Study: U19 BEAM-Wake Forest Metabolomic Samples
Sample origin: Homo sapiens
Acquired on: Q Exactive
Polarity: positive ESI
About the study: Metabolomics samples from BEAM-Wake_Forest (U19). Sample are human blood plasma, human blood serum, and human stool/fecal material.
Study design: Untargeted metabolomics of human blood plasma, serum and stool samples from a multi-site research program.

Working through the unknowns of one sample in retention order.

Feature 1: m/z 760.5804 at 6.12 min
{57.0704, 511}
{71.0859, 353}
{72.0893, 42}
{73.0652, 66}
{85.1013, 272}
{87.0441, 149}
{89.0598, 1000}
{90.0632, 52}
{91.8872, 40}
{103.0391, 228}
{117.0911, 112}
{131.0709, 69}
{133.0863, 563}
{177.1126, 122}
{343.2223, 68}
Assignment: [M+NH4]+ of C38H78O13; a weak lead is CCCCCCCCCCCCCCOCCOCCOCCOCCOCCOCCOCCOCCOCCOCCOCCOCCO or something close to it.
Ranked candidates for C38H78O13 [M+NH4]+: 0.55 CCCCCCCCCCCCCCOCCOCCOCCOCCOCCOCCOCCOCCOCCOCCOCCOCCO; 0.45 other
Assigned peaks: 177.1126: C8H17O4+; 133.0863: C6H13O3+; 131.0709: C6H11O3+; 117.0911: C6H13O2+; 103.0391: C4H7O3+; 89.0598: C4H9O2+; 87.0441: C4H7O2+; 85.1013: C6H13+; 73.0652: C4H9O+; 71.0859: C5H11+; 57.0704: C4H9+

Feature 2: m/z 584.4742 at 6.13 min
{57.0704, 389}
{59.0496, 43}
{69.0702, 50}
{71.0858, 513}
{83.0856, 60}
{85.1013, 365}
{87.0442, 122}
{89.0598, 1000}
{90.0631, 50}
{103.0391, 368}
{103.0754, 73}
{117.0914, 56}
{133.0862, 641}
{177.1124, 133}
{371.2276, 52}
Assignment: [M+NH4]+ of C30H62O9; a weak lead is CCCCCCCCCCCCCCOCCOCCOCCOCCOCCOCCOCCOCCO or something close to it.
Ranked candidates for C30H62O9 [M+NH4]+: 0.51 CCCCCCCCCCCCCCOCCOCCOCCOCCOCCOCCOCCOCCO; 0.49 other
Assigned peaks: 371.2276: C16H35O9+; 177.1124: C8H17O4+; 133.0862: C6H13O3+; 117.0914: C6H13O2+; 103.0754: C5H11O2+; 103.0391: C4H7O3+; 89.0598: C4H9O2+; 87.0442: C4H7O2+; 85.1013: C6H13+; 83.0856: C6H11+; 71.0858: C5H11+; 69.0702: C5H9+; 59.0496: C3H7O+; 57.0704: C4H9+

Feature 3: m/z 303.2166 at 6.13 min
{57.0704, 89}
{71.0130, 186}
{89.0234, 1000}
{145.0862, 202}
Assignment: [M+H]+ of C16H30O5; best candidate, uncertain: dibutyl 2-butoxybutanedioate, CCCCOC(=O)CC(OCCCC)C(=O)OCCCC.
Ranked candidates for C16H30O5 [M+H]+: 0.60 dibutyl 2-butoxybutanedioate, CCCCOC(=O)CC(OCCCC)C(=O)OCCCC; 0.09 bis(2-methylpropyl) 2-(2-methylpropoxy)butanedioate, CC(C)COC(=O)CC(OCC(C)C)C(=O)OCC(C)C; 0.31 other
Assigned peaks: 145.0862: C7H13O3+; 89.0234: C3H5O3+; 71.0130: C3H3O2+; 57.0704: C4H9+

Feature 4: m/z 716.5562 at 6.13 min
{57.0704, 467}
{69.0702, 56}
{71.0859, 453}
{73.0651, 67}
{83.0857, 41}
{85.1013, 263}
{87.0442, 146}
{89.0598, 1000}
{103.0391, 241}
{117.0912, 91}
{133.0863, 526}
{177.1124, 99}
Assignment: By mass alone: 133.0863 C6H13O3+, 117.0912 C6H13O2+, 103.0391 C4H7O3+, 89.0598 C4H9O2+, 87.0442 C4H7O2+, 85.1013 C6H13+, 73.0651 C4H9O+, 71.0859 C5H11+, 69.0702 C5H9+, 57.0704 C4H9+. Often a marker: 133.0863 (polyethylene glycol unit), 89.0598 (polyethylene glycol unit); isomers are possible. Formula: undetermined. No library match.

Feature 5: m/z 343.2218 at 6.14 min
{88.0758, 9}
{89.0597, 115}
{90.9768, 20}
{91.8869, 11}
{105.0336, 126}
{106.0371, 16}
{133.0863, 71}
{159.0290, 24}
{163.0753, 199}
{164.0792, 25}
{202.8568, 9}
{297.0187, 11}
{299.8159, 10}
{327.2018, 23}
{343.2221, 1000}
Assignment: By mass alone: 159.0290 C6H7O5+, 133.0863 C6H13O3+, 89.0597 C4H9O2+. Often a marker: 133.0863 (polyethylene glycol unit), 89.0597 (polyethylene glycol unit); isomers are possible. Tentative formulas, best first: C17H31N2O5+ 0.27. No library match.

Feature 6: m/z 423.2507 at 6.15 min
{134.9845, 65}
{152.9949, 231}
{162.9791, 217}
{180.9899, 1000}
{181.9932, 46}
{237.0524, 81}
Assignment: [M+H]+ of C20H39O7P; best candidate, uncertain: dibutyl 2-dibutoxyphosphorylbutanedioate, CCCCOC(=O)CC(C(=O)OCCCC)P(=O)(OCCCC)OCCCC.
Ranked candidates for C20H39O7P [M+H]+: 0.64 dibutyl 2-dibutoxyphosphorylbutanedioate, CCCCOC(=O)CC(C(=O)OCCCC)P(=O)(OCCCC)OCCCC; 0.36 other
Assigned peaks: 237.0524: C8H14O6P+; 180.9899: C4H6O6P+; 162.9791: C4H4O5P+; 152.9949: C3H6O5P+; 134.9845: C3H4O4P+

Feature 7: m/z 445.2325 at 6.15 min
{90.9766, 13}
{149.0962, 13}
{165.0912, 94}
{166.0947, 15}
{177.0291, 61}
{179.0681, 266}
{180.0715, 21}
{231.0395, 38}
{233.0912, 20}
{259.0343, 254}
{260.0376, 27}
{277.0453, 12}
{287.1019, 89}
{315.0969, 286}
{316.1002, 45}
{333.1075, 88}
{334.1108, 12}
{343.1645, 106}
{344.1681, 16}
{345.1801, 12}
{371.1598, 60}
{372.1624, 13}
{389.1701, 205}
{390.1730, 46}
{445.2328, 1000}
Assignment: [M+Na]+ of C20H39O7P; best candidate, uncertain: dibutyl 2-dibutoxyphosphorylbutanedioate, CCCCOC(=O)CC(C(=O)OCCCC)P(=O)(OCCCC)OCCCC. Class: Organic phosphonic acids and derivatives.
Ranked candidates for C20H39O7P [M+Na]+: 0.53 dibutyl 2-dibutoxyphosphorylbutanedioate, CCCCOC(=O)CC(C(=O)OCCCC)P(=O)(OCCCC)OCCCC; 0.06 CC(C)COC(=O)CC(C(=O)OCC(C)C)P(=O)(OCC(C)C)OCC(C)C (in silico); 0.41 other
Assigned peaks: 445.2328: C20H39NaO7P+ precursor; 389.1701: C16H31NaO7P+; 371.1598: C16H29NaO6P+; 345.1801: C15H31NaO5P+; 343.1645: C15H29NaO5P+; 333.1075: C12H23NaO7P+; 315.0969: C12H21NaO6P+; 287.1019: C11H21NaO5P+; 277.0453: C8H15NaO7P+; 259.0343: C8H13NaO6P+; 233.0912: C8H19NaO4P+; 231.0395: C7H13NaO5P+; 179.0681: C8H12NaO3+; 177.0291: C4H11NaO4P+; 165.0912: C10H13O2+; 149.0962: C10H13O+

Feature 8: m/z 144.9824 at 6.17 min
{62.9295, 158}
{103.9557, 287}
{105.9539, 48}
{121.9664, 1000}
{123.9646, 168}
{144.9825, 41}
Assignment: Reads as inorganic or metal-containing ion.

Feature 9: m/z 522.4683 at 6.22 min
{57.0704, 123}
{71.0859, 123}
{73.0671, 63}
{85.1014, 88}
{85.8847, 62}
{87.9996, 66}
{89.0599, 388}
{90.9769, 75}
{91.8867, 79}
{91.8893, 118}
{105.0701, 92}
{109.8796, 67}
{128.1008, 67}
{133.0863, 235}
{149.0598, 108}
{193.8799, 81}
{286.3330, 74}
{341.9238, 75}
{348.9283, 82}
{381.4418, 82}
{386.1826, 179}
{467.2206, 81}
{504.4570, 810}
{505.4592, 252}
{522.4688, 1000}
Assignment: Ion formula probably C36H60NO+. A better scan would help confirm this.

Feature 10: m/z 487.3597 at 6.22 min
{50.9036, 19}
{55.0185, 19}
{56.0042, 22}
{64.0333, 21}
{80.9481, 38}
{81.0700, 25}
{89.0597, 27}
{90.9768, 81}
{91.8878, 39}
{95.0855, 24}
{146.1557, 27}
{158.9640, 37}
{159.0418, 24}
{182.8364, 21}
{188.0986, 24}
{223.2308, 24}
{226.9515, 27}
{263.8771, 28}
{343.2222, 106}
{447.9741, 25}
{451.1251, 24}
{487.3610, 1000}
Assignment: Ion formula probably C25H52NaO7+. Another ion of the same compound would help confirm this.

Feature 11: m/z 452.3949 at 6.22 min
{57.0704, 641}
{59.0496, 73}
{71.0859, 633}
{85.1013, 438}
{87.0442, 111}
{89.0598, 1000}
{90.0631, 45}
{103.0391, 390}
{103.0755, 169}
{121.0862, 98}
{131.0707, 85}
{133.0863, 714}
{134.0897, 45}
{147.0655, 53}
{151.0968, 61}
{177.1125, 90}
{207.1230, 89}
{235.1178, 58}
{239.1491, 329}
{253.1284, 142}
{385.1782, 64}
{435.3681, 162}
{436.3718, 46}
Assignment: [M+NH4]+ of C24H50O6; a weak lead is CCCCCCCCCCCCCCOCCOCCOCCOCCOCCO or something close to it.
Ranked candidates for C24H50O6 [M+NH4]+: 0.57 CCCCCCCCCCCCCCOCCOCCOCCOCCOCCO; 0.43 other
Assigned peaks: 435.3681: C24H51O6+; 239.1491: C10H23O6+; 207.1230: C9H19O5+; 151.0968: C6H15O4+; 147.0655: C6H11O4+; 131.0707: C6H11O3+; 121.0862: C5H13O3+; 103.0755: C5H11O2+; 103.0391: C4H7O3+; 87.0442: C4H7O2+; 85.1013: C6H13+; 71.0859: C5H11+; 59.0496: C3H7O+; 57.0704: C4H9+

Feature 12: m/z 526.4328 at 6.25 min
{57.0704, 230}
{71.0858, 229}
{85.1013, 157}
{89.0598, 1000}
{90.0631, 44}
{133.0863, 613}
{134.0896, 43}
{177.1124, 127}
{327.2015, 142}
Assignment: [M+NH4]+ of C27H56O8; a weak lead is CCCCCCCCCCCCCOCCOCCOCCOCCOCCOCCOCCO or something close to it.
Ranked candidates for C27H56O8 [M+NH4]+: 0.69 CCCCCCCCCCCCCOCCOCCOCCOCCOCCOCCOCCO; 0.04 CC(C)CCCCCCCCCCOCCOCCOCCOCCOCCOCCOCCO; 0.27 other
Assigned peaks: 327.2015: C14H31O8+; 85.1013: C6H13+; 71.0858: C5H11+; 57.0704: C4H9+

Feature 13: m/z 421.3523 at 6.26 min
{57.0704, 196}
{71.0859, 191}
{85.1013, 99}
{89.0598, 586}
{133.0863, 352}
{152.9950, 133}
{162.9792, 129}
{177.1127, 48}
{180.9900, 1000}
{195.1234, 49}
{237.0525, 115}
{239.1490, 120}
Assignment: Likely formula C23H48O6 ([M+H]+, ion C23H49O6+).
Ranked candidates for C23H48O6 [M+H]+: 0.30 2-[2-[2-[2-(2-tridecoxyethoxy)ethoxy]ethoxy]ethoxy]ethanol, CCCCCCCCCCCCCOCCOCCOCCOCCOCCO; 0.70 other
Assigned peaks: 239.1490: C10H23O6+; 195.1234: C8H19O5+; 85.1013: C6H13+; 71.0859: C5H11+; 57.0704: C4H9+

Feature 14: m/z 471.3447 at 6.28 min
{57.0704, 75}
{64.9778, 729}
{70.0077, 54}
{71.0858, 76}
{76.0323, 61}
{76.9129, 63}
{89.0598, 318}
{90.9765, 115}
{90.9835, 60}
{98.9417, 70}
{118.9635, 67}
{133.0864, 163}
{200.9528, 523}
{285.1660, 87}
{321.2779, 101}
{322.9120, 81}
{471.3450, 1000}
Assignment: Ion formula probably C28H48NaO4+. Another ion of the same compound would help confirm this.

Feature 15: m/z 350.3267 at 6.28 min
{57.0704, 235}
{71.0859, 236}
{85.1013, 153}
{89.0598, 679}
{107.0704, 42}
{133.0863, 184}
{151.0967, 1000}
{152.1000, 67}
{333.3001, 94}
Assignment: [M+NH4]+ of C19H40O4; a weak lead is 2-[2-(2-tridecoxyethoxy)ethoxy]ethanol, CCCCCCCCCCCCCOCCOCCOCCO or something close to it.
Ranked candidates for C19H40O4 [M+NH4]+: 0.59 2-[2-(2-tridecoxyethoxy)ethoxy]ethanol, CCCCCCCCCCCCCOCCOCCOCCO; 0.07 2-[2-[2-(11-methyldodecoxy)ethoxy]ethoxy]ethanol, CC(C)CCCCCCCCCCOCCOCCOCCO; 0.34 other
Assigned peaks: 333.3001: C19H41O4+; 151.0967: C6H15O4+; 107.0704: C4H11O3+; 85.1013: C6H13+; 71.0859: C5H11+; 57.0704: C4H9+

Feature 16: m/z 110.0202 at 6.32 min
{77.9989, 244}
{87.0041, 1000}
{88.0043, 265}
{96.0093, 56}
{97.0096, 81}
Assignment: Probably not a sample metabolite as such: magnesium adduct ion, MgC2H4N3O+. A better scan would help confirm this.

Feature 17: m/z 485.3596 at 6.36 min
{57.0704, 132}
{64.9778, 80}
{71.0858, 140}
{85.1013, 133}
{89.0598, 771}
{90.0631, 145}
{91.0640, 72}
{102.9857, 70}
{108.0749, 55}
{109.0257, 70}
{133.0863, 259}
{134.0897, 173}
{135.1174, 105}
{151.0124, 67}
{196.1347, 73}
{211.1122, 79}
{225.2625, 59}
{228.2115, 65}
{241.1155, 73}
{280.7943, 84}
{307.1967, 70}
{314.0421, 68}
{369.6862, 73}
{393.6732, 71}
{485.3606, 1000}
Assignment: Likely formula C29H50O4 ([M+Na]+, ion C29H50NaO4+). Another ion of the same compound would help confirm this.
Assigned peaks: 485.3606: C29H50NaO4+ precursor; 211.1122: C15H15O+; 135.1174: C10H15+; 109.0257: C4H6NaO2+; 85.1013: C6H13+; 71.0858: C5H11+; 57.0704: C4H9+

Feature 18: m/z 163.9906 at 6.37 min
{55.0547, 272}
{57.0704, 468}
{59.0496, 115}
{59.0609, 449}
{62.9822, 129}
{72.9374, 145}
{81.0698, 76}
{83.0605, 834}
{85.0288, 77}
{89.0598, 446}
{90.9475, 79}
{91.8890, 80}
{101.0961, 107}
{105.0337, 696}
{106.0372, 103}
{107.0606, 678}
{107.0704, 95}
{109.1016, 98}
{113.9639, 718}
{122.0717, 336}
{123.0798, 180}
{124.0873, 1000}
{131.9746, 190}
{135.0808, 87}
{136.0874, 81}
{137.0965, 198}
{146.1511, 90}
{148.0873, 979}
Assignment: Formula: undetermined. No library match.

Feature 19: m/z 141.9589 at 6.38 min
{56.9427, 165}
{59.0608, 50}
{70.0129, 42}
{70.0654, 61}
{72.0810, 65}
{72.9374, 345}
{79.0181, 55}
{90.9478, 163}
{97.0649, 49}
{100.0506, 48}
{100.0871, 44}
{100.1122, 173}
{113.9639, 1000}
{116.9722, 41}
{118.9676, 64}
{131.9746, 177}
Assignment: Reads as inorganic or metal-containing ion.
